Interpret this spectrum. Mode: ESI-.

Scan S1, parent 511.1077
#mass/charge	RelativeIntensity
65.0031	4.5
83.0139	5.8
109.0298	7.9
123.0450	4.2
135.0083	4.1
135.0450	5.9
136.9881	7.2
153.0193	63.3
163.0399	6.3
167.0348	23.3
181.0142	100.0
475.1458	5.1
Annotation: Low-mass fragments fit 109.0298 C6H5O2-, 83.0139 C4H3O2-. No confident formula. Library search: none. Collision energy 27.5.

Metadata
Organism listed for the study: Pleuropterus multiflorus
Instrument: Q Exactive
Project: Reference metabolome of Pleuropterus multiflorus, several tissues, redundant spectra removed
